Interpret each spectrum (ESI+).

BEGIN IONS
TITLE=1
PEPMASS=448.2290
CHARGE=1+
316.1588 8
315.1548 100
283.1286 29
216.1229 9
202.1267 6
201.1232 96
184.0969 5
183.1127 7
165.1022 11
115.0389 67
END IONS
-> Small ions: 165.1022 C9H13N2O+, 115.0389 C5H7O3+. Formula candidates: C19H34N3O9+ (92% of fragment height). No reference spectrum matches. Retention 170 s.

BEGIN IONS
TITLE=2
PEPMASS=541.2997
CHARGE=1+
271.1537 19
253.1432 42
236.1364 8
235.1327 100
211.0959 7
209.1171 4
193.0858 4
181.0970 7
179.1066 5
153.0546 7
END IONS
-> Best ion formula, uncertain: C28H45O10+. (p = 0.62). Retention 171 s.
Assigned peaks: 153.0546 C8H9O3+ | 179.1066 C11H15O2+ | 209.1171 C12H17O3+ | 211.0959 C11H15O4+ | 235.1327 C14H19O3+ | 253.1432 C14H21O4+ | 271.1537 C14H23O5+

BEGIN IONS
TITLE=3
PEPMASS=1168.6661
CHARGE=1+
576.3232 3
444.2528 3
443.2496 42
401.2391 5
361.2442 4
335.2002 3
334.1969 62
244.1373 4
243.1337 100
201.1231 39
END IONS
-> [2M+NH4]+ of C25H45N5O10; best candidate, uncertain: MFO-1, CC(=O)N(O)CCCCCNC(=O)CCC(=O)N(O)CCCCCNC(=O)CCC(=O)N(O)CCCCC(=O)O. Class: Fatty Acyls. Another ion of the same compound would help confirm this. (p = 0.57). Retention 173 s.
Assigned peaks: 201.1231 C9H17N2O3+ | 243.1337 C11H19N2O4+ | 334.1969 C14H28N3O6+

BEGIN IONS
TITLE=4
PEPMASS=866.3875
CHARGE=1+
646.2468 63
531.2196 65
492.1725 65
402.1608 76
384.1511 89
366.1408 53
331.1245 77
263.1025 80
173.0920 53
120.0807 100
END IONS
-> Small ions: 173.0920 C7H13N2O3+, 120.0807 C8H10N+. Commonly read as 120.0807 (phenylalanine immonium), though other structures fit. No formula scored well. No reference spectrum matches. Retention 179 s.

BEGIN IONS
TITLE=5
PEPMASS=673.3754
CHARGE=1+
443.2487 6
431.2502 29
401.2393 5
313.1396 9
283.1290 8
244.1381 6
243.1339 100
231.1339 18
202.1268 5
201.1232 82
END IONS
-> No formula scored well. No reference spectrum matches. Retention 182 s.

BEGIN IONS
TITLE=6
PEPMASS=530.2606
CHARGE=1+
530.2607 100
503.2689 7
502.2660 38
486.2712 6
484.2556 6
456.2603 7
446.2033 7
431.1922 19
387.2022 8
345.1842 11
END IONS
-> Best ion formula, uncertain: C26H36N5O7+. (p = 0.84). Retention 182 s.
Assigned peaks: 387.2022 C20H27N4O4+ | 431.1922 C21H27N4O6+ (loss of C5H9NO) | 446.2033 C21H28N5O6+ (loss of C5H8O) | 456.2603 C24H34N5O4+ (loss of C2H2O3) | 484.2556 C25H34N5O5+ (loss of CH2O2) | 486.2712 C25H36N5O5+ (loss of CO2) | 502.2660 C25H36N5O6+ (loss of CO) | 530.2607 C26H36N5O7+ (precursor)

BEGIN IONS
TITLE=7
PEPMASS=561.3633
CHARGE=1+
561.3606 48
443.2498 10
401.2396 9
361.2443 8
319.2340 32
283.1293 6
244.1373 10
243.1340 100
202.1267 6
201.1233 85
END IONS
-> Likely deferoxamine, CC(=O)N(O)CCCCCNC(=O)CCC(=O)N(O)CCCCCNC(=O)CCC(=O)N(O)CCCCCN (C25H48N6O8, [M+H]+). Class: Fatty Acyls. (p = 0.86). Retention 184 s.
Assigned peaks: 201.1233 C9H17N2O3+ | 243.1340 C11H19N2O4+ from *C(=O)CCC(=O)NCCCCCN(O)C(C)=O | 319.2340 C14H31N4O4+ from *N(O)CCCCCNC(=O)CCC(=O)N(O)CCCCCN | 361.2443 C16H33N4O5+ | 401.2396 C18H33N4O6+ | 443.2498 C20H35N4O7+ | 561.3606 C25H49N6O8+ (precursor)
Structure candidates for C25H48N6O8 [M+H]+, most likely first: 86% deferoxamine, CC(=O)N(O)CCCCCNC(=O)CCC(=O)N(O)CCCCCNC(=O)CCC(=O)N(O)CCCCCN | 14% none of these

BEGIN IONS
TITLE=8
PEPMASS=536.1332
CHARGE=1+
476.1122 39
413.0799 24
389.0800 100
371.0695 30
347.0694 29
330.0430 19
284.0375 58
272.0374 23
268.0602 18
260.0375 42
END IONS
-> Precursor loses C2H4O2 to 476.1122. Formula candidates: C23H26N3O10S+ (100% of fragment height). If right, neutral C23H25N3O10S, [M+H]+. Under C23H26N3O10S+: assigned ions: 476.1122 C21H22N3O8S+, 413.0799 C20H17N2O6S+, 389.0800 C18H17N2O6S+, 371.0695 C18H15N2O5S+, 347.0694 C16H15N2O5S+, 330.0430 C16H12NO5S+, 284.0375 C15H10NO3S+, 272.0374 C14H10NO3S+, 260.0375 C13H10NO3S+. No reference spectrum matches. Retention 184 s.

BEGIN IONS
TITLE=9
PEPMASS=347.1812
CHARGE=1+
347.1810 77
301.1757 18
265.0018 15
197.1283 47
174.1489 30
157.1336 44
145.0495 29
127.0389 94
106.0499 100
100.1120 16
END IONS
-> Precursor loses CH2O2 to 301.1757. Small ions: 174.1489 C9H20NO2+, 157.1336 C8H17N2O+, 145.0495 C6H9O4+, 127.0389 C6H7O3+, 106.0499 C3H8NO3+, 100.1120 C6H14N+. No formula scored well. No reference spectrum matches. Retention 184 s.

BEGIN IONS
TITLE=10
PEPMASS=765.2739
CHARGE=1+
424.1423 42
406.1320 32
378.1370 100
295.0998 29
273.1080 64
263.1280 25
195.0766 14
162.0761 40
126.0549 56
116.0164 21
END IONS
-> Small ions: 162.0761 C6H12NO4+, 126.0549 C6H8NO2+. No formula scored well. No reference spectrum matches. Retention 184 s.

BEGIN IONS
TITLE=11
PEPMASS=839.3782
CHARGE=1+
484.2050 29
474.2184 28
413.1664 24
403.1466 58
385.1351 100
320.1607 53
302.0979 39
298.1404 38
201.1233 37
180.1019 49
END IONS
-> No formula scored well. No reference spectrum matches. Retention 187 s.

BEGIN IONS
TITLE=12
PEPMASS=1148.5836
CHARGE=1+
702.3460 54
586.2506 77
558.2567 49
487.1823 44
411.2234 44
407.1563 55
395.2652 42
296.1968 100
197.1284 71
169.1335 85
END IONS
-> Best ion formula, uncertain: C55H90NO24+. Retention 188 s.

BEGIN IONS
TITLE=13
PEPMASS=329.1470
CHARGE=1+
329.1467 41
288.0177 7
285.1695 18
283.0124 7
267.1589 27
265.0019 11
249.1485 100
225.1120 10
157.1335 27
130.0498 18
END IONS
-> Small ions: 157.1335 C8H17N2O+, 130.0498 C5H8NO3+. No formula scored well. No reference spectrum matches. Retention 191 s.

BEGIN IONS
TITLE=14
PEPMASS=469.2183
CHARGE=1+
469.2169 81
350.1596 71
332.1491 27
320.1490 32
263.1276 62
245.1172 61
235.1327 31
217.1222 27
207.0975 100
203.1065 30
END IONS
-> Best ion formula, uncertain: C22H33N2O9+. (p = 0.59). Retention 193 s.
Assigned peaks: 203.1065 C13H15O2+ | 207.0975 C7H15N2O5+ | 217.1222 C14H17O2+ | 235.1327 C14H19O3+ | 245.1172 C15H17O3+ | 263.1276 C15H19O4+ | 320.1490 C17H22NO5+ | 332.1491 C18H22NO5+ | 350.1596 C18H24NO6+ | 469.2169 C22H33N2O9+ (precursor)

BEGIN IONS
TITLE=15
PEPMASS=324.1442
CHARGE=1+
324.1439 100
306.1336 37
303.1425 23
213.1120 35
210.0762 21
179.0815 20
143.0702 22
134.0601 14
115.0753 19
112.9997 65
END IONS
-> Likely formula C16H21NO6 ([M+H]+, ion C16H22NO6+). This scan alone may not settle the call. (p = 0.86). Retention 195 s.
Assigned peaks: 115.0753 C6H11O2+ | 134.0601 C8H8NO+ | 143.0702 C7H11O3+ | 210.0762 C10H12NO4+ | 213.1120 C11H17O4+ | 306.1336 C16H20NO5+ (loss of H2O) | 324.1439 C16H22NO6+ (precursor)

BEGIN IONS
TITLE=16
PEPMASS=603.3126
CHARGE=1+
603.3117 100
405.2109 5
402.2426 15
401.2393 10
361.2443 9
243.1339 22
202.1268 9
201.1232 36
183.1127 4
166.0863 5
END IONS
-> Best ion formula, uncertain: C29H43N6O8+. (p = 0.62). Retention 195 s.
Assigned peaks: 166.0863 C9H12NO2+ | 183.1127 C9H15N2O2+ | 201.1232 C9H17N2O3+ | 243.1339 C11H19N2O4+ | 361.2443 C16H33N4O5+ | 401.2393 C18H33N4O6+ | 405.2109 C17H31N3O8+• | 603.3117 C29H43N6O8+ (precursor)

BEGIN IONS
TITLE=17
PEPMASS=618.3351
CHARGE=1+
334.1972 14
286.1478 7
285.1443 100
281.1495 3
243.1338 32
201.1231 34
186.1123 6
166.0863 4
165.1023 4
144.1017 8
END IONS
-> Small ions: 144.1017 C7H14NO2+. No formula scored well. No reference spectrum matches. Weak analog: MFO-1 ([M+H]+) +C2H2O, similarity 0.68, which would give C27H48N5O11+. Retention 196 s.

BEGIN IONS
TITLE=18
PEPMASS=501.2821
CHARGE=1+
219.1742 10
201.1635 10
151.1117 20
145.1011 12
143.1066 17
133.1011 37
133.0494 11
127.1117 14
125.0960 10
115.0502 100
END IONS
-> Small ions: 151.1117 C10H15O+, 145.1011 C11H13+, 143.1066 C8H15O2+, 133.1011 C10H13+, 133.0494 C5H9O4+, 127.1117 C8H15O+, 125.0960 C8H13O+, 115.0502 C4H7N2O2+. Formula candidates: C25H37N6O5+ (100% of fragment height). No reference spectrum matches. Retention 197 s.

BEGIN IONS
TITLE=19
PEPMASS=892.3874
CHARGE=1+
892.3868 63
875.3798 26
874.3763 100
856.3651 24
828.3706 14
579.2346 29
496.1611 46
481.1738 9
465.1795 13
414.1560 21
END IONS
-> Precursor loses H2O to 874.3763, 2 H2O to 856.3651, CH2O2 + H2O to 828.3706. No formula scored well. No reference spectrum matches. Retention 197 s.

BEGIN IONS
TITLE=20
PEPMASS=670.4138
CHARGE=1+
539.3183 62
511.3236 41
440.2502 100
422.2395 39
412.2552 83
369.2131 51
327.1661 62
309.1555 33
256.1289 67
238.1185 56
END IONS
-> Best ion formula, uncertain: C31H56N7O9+. (p = 0.54). Retention 199 s.
Assigned peaks: 238.1185 C11H16N3O3+ | 256.1289 C11H18N3O4+ | 309.1555 C14H21N4O4+ | 327.1661 C14H23N4O5+ | 369.2131 C17H29N4O5+ | 440.2502 C20H34N5O6+ | 511.3236 C24H43N6O6+ | 539.3183 C25H43N6O7+

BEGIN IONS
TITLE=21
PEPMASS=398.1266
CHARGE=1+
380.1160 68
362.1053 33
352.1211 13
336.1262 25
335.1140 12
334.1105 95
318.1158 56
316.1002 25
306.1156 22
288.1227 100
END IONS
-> Best ion formula, uncertain: C18H24NO7S+. (p = 0.81). Retention 200 s.
Assigned peaks: 288.1227 C16H18NO4+ | 306.1156 C16H20NO3S+ (loss of C2H4O4) | 316.1002 C17H18NO3S+ (loss of CH6O4) | 318.1158 C17H20NO3S+ (loss of CH4O4) | 334.1105 C17H20NO4S+ (loss of CH2O2 + H2O) | 336.1262 C17H22NO4S+ (loss of CH2O3) | 352.1211 C17H22NO5S+ (loss of CH2O2) | 362.1053 C18H20NO5S+ (loss of 2 H2O) | 380.1160 C18H22NO6S+ (loss of H2O)

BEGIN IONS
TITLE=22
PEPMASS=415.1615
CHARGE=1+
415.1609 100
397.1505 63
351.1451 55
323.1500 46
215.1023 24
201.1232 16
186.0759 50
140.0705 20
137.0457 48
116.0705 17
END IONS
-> Precursor loses H2O to 397.1505, CH2O2 + H2O to 351.1451. Formula candidates: C20H23N4O6+ (91% of fragment height). If right, neutral C20H22N4O6, [M+H]+. Under C20H23N4O6+: peaks explained: 397.1505 C20H21N4O5+, 351.1451 C19H19N4O3+, 215.1023 C9H15N2O4+, 201.1232 C9H17N2O3+, 186.0759 C8H12NO4+, 140.0705 C7H10NO2+, 137.0457 C5H5N4O+, 116.0705 C5H10NO2+. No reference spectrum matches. Retention 202 s.

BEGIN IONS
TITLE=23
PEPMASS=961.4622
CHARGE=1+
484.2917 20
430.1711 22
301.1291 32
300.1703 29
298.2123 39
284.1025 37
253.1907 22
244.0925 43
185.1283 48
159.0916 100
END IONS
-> Small ions: 159.0916 C10H11N2+. Commonly read as 159.0916 (tryptophan immonium), though other structures fit. No formula scored well. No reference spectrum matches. Retention 203 s.

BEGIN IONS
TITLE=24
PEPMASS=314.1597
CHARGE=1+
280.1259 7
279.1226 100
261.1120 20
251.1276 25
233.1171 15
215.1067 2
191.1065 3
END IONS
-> Best ion formula, uncertain: C15H24NO6+. (p = 0.83). Retention 205 s.
Assigned peaks: 233.1171 C14H17O3+ (loss of CH7NO3) | 251.1276 C14H19O4+ (loss of CH5NO2) | 261.1120 C15H17O4+ (loss of 2 H2O + NH3) | 279.1226 C15H19O5+ (loss of H2O + NH3)

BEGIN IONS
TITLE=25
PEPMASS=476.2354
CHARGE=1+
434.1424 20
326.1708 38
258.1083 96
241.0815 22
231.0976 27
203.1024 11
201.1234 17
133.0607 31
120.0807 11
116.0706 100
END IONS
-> Small ions: 120.0807 C8H10N+, 116.0706 C5H10NO2+. No formula scored well. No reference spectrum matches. Retention 213 s.

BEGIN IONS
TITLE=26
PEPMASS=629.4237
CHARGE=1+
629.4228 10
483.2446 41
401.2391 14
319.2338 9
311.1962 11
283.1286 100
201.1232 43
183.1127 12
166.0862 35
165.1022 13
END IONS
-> Best ion formula, uncertain: C30H57N6O8+. (p = 0.54). Retention 216 s.
Assigned peaks: 165.1022 C9H13N2O+ | 166.0862 C9H12NO2+ | 183.1127 C9H15N2O2+ | 201.1232 C9H17N2O3+ | 283.1286 C13H19N2O5+ | 311.1962 C16H27N2O4+ | 319.2338 C14H31N4O4+ | 401.2391 C18H33N4O6+ | 629.4228 C30H57N6O8+ (precursor)

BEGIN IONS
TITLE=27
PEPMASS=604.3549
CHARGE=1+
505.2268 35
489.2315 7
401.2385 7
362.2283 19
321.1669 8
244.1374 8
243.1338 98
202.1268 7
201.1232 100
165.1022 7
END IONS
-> Small ions: 165.1022 C9H13N2O+. No formula scored well. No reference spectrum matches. Retention 221 s.

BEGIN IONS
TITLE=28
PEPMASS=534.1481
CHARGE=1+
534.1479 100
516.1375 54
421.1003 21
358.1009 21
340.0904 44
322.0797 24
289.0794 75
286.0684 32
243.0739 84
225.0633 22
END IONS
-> Precursor loses H2O to 516.1375. Formula candidates: C20H29N3O12P+ (97% of fragment height). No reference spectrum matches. Retention 226 s.

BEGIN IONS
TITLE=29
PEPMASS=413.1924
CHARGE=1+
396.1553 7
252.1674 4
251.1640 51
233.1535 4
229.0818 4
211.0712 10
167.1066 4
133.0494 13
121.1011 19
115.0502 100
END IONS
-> Small ions: 133.0494 C5H9O4+, 121.1011 C9H13+, 115.0502 C4H7N2O2+. Formula candidates: C19H29N2O8+ (93% of fragment height); C20H25N6O4+ (90% of fragment height). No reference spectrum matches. Retention 228 s.

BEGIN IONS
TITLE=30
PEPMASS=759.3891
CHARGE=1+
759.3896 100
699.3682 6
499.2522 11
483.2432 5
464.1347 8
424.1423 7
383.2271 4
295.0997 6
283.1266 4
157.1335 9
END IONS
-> Likely formula C35H56N6O11 ([M+Na]+, ion C35H56N6NaO11+). Another ion of the same compound would help confirm this. (p = 0.83). Retention 231 s.
Assigned peaks: 157.1335 C8H17N2O+ | 424.1423 C15H23N5NaO8+ | 699.3682 C33H52N6NaO9+ (loss of C2H4O2) | 759.3896 C35H56N6NaO11+ (precursor)

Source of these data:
Species: Streptomyces sp.
Mass spectrometer: Q Exactive
Study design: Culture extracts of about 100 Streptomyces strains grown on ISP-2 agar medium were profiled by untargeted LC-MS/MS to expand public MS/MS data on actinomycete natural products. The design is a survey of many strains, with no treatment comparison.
Material: culture extract
Method: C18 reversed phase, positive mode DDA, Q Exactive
Time: 14 days
Medium: ISP-2 agar
Extract: methanol
Data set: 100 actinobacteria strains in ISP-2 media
